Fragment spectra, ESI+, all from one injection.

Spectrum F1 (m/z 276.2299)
* 67.0551: 24 C5H7+
* 79.0547: 29 C6H7+
* 81.0703: 28 C6H9+
* 91.0545: 17 C7H7+
* 93.0703: 46 C7H9+
* 95.0859: 24 C7H11+
* 105.0703: 22 C8H9+
* 107.0860: 32 C8H11+
* 119.0860: 23 C9H11+
* 121.1014: 52 C9H13+
* 135.1171: 68 C10H15+
* 147.1171: 23 C11H15+
* 149.1324: 23 C11H17+
* 161.1330: 20
* 217.2325: 41
* 241.1953: 28
* 259.2062: 55
* 276.2302: 1000 C16H31NNaO+ precursor
Interpretation: Tentatively the lipid FA 16:1 amide (C16H31NO, [M+Na]+). Another ion of the same compound would help confirm this. RT 8.9 min. CE 40.

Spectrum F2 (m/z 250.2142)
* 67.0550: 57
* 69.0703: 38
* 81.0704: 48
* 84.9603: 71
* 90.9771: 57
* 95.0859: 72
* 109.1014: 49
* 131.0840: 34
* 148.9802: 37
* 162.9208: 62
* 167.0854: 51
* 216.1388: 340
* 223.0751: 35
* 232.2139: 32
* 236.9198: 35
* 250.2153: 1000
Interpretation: The ion is C14H29NNaO+. Another ion of the same compound would help confirm this. RT 8.9 min. CE 40.

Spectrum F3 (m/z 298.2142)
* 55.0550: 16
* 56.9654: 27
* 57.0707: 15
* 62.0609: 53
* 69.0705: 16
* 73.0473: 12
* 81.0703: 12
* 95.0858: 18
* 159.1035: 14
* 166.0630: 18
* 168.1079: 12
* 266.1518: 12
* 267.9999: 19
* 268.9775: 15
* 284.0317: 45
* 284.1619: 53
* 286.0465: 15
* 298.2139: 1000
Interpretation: The ion is C18H29NNaO+. Another ion of the same compound would help confirm this. RT 8.9 min. CE 40.

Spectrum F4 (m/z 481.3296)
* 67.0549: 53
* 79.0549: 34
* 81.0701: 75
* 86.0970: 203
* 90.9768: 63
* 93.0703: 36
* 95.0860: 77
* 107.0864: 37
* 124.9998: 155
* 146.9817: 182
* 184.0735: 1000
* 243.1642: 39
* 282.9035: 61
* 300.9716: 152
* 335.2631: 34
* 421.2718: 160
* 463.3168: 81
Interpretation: Fragments with one fitting formula: 95.0860 C7H11+, 86.0970 C5H12N+, 81.0701 C6H9+, 67.0549 C5H7+. The spectrum may be mixed. RT 8.9 min. CE 40.

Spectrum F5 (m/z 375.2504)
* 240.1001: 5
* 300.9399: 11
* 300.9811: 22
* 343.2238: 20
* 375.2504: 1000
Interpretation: Ion formula probably C21H36NaO4+. May be an in-source fragment. RT 8.9 min. CE 40.

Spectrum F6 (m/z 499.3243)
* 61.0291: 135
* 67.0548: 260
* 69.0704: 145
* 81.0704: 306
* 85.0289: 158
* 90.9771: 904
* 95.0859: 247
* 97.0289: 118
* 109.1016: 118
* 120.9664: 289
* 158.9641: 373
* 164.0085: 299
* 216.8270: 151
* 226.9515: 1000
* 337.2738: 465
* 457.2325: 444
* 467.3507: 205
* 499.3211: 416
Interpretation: Neutral losses: C6H10O5 to 337.2738. Fragments with one fitting formula: 109.1016 C8H13+, 97.0289 C5H5O2+, 95.0859 C7H11+, 85.0289 C4H5O2+, 81.0704 C6H9+, 69.0704 C5H9+, 67.0548 C5H7+, 61.0291 C2H5O2+. The spectrum may be mixed. RT 8.9 min. CE 40.

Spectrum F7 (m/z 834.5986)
* 66.9370: 58
* 67.0550: 168 C5H7+
* 69.0704: 143 C5H9+
* 71.0735: 89
* 78.0115: 59
* 81.0705: 191 C6H9+
* 86.0969: 559 C5H12N+
* 95.0859: 213 C7H11+
* 146.9818: 1000 C2H5NaO4P+
* 300.9513: 151
* 512.0524: 66
* 629.5555: 74
* 651.5303: 553
* 775.5243: 562 C43H77NaO8P+
* 834.5983: 761 C46H86NNaO8P+ precursor
Interpretation: Ion C46H86NNaO8P+, likely [M+Na]+ of C46H86NO8P; structure open. Likely class: Glycerophospholipids. RT 8.9 min. CE 40.

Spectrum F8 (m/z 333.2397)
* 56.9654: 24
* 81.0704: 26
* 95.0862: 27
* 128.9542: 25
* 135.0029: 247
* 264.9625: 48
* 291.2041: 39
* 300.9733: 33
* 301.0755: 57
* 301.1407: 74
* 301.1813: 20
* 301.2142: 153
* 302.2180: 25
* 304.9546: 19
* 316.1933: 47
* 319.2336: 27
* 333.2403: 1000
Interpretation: Neutral losses: CH4O to 301.2142. Fragments with one fitting formula: 95.0862 C7H11+, 81.0704 C6H9+. RT 8.9 min. CE 40.

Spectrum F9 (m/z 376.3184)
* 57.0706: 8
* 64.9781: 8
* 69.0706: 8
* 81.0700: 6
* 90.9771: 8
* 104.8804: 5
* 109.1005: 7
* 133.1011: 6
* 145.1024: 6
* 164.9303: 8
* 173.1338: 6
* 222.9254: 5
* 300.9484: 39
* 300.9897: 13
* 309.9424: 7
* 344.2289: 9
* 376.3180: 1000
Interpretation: Fragments with one fitting formula: 133.1011 C10H13+, 81.0700 C6H9+, 69.0706 C5H9+, 57.0706 C4H9+. The spectrum may be mixed. RT 8.9 min. CE 40.

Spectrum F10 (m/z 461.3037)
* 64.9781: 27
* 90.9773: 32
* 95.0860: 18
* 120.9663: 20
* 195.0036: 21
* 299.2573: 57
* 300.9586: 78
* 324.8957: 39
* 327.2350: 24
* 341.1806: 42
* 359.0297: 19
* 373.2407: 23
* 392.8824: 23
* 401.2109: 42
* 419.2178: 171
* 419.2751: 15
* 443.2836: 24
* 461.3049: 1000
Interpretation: Fragments with one fitting formula: 95.0860 C7H11+. RT 8.9 min. CE 40.

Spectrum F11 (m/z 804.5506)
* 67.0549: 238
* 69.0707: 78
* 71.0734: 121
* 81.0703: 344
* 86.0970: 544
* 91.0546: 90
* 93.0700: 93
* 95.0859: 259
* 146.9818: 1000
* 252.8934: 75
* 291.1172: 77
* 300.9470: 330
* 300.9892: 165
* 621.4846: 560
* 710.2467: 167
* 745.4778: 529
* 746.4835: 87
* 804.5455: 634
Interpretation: Neutral losses: C3H9N to 745.4778. Fragments with one fitting formula: 95.0859 C7H11+, 93.0700 C7H9+, 91.0546 C7H7+, 86.0970 C5H12N+, 81.0703 C6H9+, 69.0707 C5H9+, 67.0549 C5H7+. Commonly read as 86.0970 (leucine or isoleucine immonium), though other structures fit. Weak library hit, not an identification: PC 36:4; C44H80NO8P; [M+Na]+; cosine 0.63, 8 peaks. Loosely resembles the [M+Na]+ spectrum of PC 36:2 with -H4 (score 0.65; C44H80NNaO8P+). RT 8.9 min. CE 40.

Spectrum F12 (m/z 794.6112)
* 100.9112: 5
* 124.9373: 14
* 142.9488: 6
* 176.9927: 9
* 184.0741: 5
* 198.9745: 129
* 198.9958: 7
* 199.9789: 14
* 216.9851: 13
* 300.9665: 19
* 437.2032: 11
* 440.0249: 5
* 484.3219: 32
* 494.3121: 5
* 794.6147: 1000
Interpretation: The ion is C44H85NNaO9+. Another ion of the same compound would help confirm this. RT 8.9 min. CE 40.

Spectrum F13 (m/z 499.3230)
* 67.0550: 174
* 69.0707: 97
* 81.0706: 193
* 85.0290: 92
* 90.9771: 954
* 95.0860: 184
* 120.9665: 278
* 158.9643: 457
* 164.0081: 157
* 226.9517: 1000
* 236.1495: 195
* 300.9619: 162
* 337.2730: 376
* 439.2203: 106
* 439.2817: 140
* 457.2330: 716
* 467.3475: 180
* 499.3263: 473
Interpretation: Fragments with one fitting formula: 95.0860 C7H11+, 85.0290 C4H5O2+, 81.0706 C6H9+, 69.0707 C5H9+, 67.0550 C5H7+. The spectrum may be mixed. RT 8.9 min. CE 40.

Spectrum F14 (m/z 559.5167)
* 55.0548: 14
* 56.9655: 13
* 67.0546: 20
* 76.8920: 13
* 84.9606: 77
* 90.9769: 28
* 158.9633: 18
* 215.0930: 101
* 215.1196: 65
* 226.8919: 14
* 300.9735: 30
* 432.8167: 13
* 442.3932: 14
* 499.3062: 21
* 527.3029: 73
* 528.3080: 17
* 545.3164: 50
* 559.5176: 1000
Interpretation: Fragments with one fitting formula: 67.0546 C5H7+, 55.0548 C4H7+. The spectrum may be mixed. RT 8.9 min. CE 40.

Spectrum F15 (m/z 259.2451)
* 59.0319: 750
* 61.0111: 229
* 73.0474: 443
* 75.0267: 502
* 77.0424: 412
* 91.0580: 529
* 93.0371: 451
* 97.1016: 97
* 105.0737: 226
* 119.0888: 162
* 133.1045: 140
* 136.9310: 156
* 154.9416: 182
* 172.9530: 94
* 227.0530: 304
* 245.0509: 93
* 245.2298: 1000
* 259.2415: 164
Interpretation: Unassigned. RT 8.9 min. CE 40.

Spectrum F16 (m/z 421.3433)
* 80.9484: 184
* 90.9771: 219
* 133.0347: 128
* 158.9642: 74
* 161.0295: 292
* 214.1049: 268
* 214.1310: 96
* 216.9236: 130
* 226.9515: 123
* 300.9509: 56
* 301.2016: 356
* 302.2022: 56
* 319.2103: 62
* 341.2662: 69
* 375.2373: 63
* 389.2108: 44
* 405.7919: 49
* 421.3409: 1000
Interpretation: No annotation. RT 8.9 min. CE 40.

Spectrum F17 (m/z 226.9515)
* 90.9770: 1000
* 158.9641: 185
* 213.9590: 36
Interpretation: Reads as salt cluster ion (C3HO4F3Na3+). This scan alone may not settle the call. RT 8.9 min. CE 40.

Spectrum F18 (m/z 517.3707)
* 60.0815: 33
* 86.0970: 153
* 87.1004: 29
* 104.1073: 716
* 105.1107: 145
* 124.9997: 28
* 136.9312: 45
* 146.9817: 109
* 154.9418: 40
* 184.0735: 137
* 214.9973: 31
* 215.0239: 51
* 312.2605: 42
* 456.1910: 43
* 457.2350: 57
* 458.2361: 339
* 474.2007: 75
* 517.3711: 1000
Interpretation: Fragments with one fitting formula: 104.1073 C5H14NO+, 86.0970 C5H12N+. Commonly read as 104.1073 (choline), though other structures fit. The spectrum may be mixed. RT 8.9 min. CE 40.

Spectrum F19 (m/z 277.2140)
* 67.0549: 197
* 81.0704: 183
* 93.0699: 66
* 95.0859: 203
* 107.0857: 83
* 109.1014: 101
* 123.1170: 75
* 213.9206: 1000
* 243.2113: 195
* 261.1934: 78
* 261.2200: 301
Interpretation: Fragments with one fitting formula: 123.1170 C9H15+, 109.1014 C8H13+, 95.0859 C7H11+, 81.0704 C6H9+, 67.0549 C5H7+. The spectrum may be mixed. RT 9.0 min. CE 40.

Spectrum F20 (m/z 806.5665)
* 67.0549: 255 C5H7+
* 69.0706: 145 C5H9+
* 71.0737: 90
* 79.0548: 69 C6H7+
* 81.0705: 246 C6H9+
* 83.0860: 74 C6H11+
* 86.0970: 636 C5H12N+
* 93.0703: 88 C7H9+
* 95.0861: 209 C7H11+
* 109.1014: 61 C8H13+
* 121.1011: 56 C9H13+
* 146.9818: 1000 C2H5NaO4P+
* 217.0283: 101
* 601.5208: 82
* 623.5012: 577
* 624.5065: 56
* 747.4926: 463 C41H73NaO8P+
* 806.5667: 570 C44H82NNaO8P+ precursor
Interpretation: Ion C44H82NNaO8P+, likely [M+Na]+ of C44H82NO8P; structure open. Likely class: Glycerophospholipids. RT 9.0 min. CE 40.

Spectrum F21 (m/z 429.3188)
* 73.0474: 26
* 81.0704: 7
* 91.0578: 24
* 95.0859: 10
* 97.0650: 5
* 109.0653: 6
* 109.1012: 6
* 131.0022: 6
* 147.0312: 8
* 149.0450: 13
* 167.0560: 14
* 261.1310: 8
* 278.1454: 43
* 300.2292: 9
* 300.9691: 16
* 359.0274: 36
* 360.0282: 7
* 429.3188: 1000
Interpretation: Reads as siloxane background ion. RT 9.0 min. CE 40.

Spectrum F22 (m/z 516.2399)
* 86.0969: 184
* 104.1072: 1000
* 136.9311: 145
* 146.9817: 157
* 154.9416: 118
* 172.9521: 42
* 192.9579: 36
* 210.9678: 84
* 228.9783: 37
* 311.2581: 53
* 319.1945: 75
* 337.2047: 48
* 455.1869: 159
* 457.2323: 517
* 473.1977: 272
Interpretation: Fragments with one fitting formula: 104.1072 C5H14NO+, 86.0969 C5H12N+. Commonly read as 104.1072 (choline), 86.0969 (leucine or isoleucine immonium), though other structures fit. The spectrum may be mixed. RT 9.0 min. CE 40.

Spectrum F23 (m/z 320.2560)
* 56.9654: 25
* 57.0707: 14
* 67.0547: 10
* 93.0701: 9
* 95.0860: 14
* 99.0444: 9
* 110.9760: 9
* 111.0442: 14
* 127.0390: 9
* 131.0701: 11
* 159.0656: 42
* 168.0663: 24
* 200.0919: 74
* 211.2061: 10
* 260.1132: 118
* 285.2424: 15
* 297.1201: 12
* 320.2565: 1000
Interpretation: Fragments with one fitting formula: 111.0442 C6H7O2+, 99.0444 C5H7O2+, 95.0860 C7H11+, 93.0701 C7H9+, 67.0547 C5H7+, 57.0707 C4H9+. RT 9.0 min. CE 40.

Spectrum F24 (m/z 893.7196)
* 67.0549: 79 C5H7+
* 69.0705: 35 C5H9+
* 79.0548: 29 C6H7+
* 81.0704: 82 C6H9+
* 83.0860: 23 C6H11+
* 91.0547: 18 C7H7+
* 93.0703: 31 C7H9+
* 95.0859: 62 C7H11+
* 97.1013: 16 C7H13+
* 107.0854: 16 C8H11+
* 109.1014: 28 C8H13+
* 121.1012: 27 C9H13+
* 123.1168: 15 C9H15+
* 135.1168: 16 C10H15+
* 295.2240: 14 C16H32NaO3+
* 613.4800: 61 C37H66NaO5+
* 621.4855: 30 C39H66NaO4+
* 893.7191: 1000 C55H98NaO7+ precursor
Interpretation: Ion formula probably C55H98NaO7+. RT 9.0 min. CE 40.

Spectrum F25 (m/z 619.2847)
* 55.0550: 65 C4H7+
* 57.0343: 33
* 67.0549: 115 C5H7+
* 69.0705: 80 C5H9+
* 81.0704: 145 C6H9+
* 83.0862: 41 C6H11+
* 93.0704: 48 C7H9+
* 95.0859: 102 C7H11+
* 109.1014: 41 C8H13+
* 142.9387: 48
* 203.0525: 55 C6H12NaO6+
* 265.0088: 35
* 283.0189: 1000 C6H13NaO9P+
* 300.9581: 97 C4H7NaO12P+
* 337.2736: 201
* 499.3598: 147
Interpretation: Likely the lipid LPI 18:2 (C27H49O12P, [M+Na]+). RT 9.0 min. CE 40.

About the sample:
Source: Triticum aestivum
Instrument: Thermo Q Exactive HF-X Orbitrap
This injection: strain: Zhoumai 22; method: positive polarity, C18; extract: 80% methanol; material: grain; chromatography: Reversed phase; Thermo Hypersil GOLD C18 (100 x 2.1mm, 1.9um); sample source: wheat grains
Project: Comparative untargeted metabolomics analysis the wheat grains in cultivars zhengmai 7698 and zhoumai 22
